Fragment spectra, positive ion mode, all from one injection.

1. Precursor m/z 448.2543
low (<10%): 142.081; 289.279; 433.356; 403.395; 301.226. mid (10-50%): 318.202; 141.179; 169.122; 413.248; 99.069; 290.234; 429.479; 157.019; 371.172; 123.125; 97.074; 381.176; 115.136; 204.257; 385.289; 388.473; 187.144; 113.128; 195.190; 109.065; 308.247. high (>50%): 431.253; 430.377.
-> Ion formula probably C21H38NO9+. RT 13.9 min.

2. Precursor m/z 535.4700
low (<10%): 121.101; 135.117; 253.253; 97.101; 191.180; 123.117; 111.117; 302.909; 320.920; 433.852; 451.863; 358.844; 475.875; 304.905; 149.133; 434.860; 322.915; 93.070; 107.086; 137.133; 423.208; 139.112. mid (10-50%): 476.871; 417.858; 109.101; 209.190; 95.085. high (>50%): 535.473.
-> Ion formula probably C34H63O4+. This scan alone may not settle the call. RT 13.5 min.
Peaks: 93.070 C7H9+; 95.085 C7H11+; 97.101 C7H13+; 107.086 C8H11+; 109.101 C8H13+; 111.117 C8H15+; 121.101 C9H13+; 123.117 C9H15+; 135.117 C10H15+; 137.133 C10H17+; 149.133 C11H17+; 191.180 C14H23+; 209.190 C14H25O+; 253.253 C17H33O+; 535.473 C34H63O4+ precursor

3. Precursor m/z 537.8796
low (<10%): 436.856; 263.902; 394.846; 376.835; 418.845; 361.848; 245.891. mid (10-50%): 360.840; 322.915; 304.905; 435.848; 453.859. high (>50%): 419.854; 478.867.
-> Likely inorganic or metal-containing ion. RT 13.6 min.

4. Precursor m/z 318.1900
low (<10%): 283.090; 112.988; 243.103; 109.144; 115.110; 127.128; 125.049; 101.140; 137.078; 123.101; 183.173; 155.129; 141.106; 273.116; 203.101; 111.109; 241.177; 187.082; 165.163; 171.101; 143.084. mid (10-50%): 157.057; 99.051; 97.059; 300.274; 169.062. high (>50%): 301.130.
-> Ion formula C15H28NO6+; adduct and structure open. This scan alone may not settle the call. Some main peaks are unassigned, so the spectrum may be mixed. RT 14.2 min.

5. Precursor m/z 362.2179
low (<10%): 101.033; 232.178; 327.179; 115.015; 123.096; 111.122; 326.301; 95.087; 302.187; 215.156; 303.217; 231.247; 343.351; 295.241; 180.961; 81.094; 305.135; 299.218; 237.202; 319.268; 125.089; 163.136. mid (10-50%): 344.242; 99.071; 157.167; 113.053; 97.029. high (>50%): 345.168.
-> Ion formula C17H32NO7+; adduct and structure open. This scan alone may not settle the call. RT 13.7 min.

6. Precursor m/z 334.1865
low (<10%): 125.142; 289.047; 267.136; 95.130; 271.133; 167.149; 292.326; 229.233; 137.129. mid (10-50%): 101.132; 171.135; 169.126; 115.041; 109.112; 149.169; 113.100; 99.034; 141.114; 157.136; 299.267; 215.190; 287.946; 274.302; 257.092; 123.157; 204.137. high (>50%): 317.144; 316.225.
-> Ion formula C15H28NO7+; adduct and structure open. This scan alone may not settle the call. RT 13.8 min.

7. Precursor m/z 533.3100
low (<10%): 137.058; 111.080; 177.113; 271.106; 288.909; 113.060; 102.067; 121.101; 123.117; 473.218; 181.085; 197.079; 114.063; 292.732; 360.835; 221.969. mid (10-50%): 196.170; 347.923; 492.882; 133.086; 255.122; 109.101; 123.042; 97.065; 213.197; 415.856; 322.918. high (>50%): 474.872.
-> Low-mass fragments fit 133.086 C6H13O3+, 123.117 C9H15+, 121.101 C9H13+, 113.060 C6H9O2+, 109.101 C8H13+, 97.065 C6H9O+. No confident formula. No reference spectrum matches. RT 13.7 min.

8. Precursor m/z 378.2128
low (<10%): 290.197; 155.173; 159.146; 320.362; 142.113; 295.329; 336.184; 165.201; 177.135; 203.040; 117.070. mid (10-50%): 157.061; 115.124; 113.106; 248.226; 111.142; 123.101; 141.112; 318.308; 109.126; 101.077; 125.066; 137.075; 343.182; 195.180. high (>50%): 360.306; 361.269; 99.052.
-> Low-mass fragments fit 157.061 C6H9N2O3+, 117.070 C9H9+. No confident formula. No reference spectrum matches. RT 14.1 min.

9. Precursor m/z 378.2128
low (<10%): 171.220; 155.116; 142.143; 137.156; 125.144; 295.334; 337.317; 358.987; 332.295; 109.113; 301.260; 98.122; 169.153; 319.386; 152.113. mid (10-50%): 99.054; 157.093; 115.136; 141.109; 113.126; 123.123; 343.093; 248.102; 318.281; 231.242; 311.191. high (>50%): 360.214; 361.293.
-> Ion formula probably C17H32NO8+. This scan alone may not settle the call. RT 13.7 min.

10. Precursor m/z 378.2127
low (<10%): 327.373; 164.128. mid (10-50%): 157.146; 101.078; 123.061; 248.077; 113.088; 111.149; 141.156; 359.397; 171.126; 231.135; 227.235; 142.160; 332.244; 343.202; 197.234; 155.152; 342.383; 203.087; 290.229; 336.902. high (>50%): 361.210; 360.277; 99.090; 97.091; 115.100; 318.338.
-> Low-mass fragments fit 164.128 C7H18NO3+, 142.160 C9H20N+. No confident formula. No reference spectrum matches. RT 14.7 min.

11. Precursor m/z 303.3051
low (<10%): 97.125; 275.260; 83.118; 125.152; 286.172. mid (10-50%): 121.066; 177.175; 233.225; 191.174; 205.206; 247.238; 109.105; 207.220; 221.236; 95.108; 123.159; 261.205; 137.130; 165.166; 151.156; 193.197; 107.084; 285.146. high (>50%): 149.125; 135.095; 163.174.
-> Ion formula C22H39+; adduct and structure open. This scan alone may not settle the call. RT 14.1 min.

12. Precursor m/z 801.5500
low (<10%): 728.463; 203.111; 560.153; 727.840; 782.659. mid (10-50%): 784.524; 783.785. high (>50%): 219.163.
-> Ion formula probably C48H73N4O6+. This scan alone may not settle the call. RT 14.5 min.

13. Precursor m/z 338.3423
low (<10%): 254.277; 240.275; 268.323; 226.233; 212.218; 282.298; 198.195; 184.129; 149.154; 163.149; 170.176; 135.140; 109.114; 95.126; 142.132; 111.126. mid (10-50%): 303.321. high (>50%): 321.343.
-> Ion formula C22H44NO+; adduct and structure open. This scan alone may not settle the call. Some main peaks are unassigned, so the spectrum may be mixed. RT 14.1 min.

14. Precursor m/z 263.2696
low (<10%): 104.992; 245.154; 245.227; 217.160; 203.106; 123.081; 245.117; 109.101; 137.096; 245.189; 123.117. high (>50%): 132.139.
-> Ion formula probably C14H35N2O2+. RT 14.2 min.
Peaks: 132.139 C7H18NO+

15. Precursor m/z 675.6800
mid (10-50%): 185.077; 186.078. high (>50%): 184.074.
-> Likely inorganic or metal-containing ion. This scan alone may not settle the call. RT 14.0 min.

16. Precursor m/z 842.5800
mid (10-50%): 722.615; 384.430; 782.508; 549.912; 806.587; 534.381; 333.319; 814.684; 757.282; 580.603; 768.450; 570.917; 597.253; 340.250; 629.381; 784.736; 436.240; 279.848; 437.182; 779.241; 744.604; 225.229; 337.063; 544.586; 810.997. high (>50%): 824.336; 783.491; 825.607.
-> Ion formula probably C50H76N5O6+. This ion alone may not settle the call. RT 14.7 min.

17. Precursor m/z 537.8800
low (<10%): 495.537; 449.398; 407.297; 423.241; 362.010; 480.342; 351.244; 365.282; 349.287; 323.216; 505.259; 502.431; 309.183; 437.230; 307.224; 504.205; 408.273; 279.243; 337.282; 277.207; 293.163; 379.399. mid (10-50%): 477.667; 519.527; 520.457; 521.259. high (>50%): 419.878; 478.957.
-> Likely inorganic or metal-containing ion. This scan alone may not settle the call. RT 14.2 min.

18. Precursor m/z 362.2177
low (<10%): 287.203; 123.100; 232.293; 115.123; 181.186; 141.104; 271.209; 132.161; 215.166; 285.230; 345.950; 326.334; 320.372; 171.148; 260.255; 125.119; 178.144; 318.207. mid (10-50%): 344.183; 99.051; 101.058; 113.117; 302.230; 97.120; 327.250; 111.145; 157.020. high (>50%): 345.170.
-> Ion formula C17H32NO7+; adduct and structure open. This scan alone may not settle the call. RT 14.3 min.

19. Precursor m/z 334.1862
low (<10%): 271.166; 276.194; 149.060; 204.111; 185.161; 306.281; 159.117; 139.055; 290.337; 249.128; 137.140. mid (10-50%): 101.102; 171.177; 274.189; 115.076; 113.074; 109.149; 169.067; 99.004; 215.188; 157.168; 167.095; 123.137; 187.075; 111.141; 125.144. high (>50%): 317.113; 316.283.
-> Low-mass fragments fit 115.076 C6H11O2+. No confident formula. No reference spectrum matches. RT 14.3 min.

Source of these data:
Organism or sample type: Homo sapiens
Instrument: LTQ Velos ETD
Sample metadata: material: blood plasma; clinical group: undiagnosed disease network participant (proband or relative); method: LC-MS/MS lipidomics positive mode
Study: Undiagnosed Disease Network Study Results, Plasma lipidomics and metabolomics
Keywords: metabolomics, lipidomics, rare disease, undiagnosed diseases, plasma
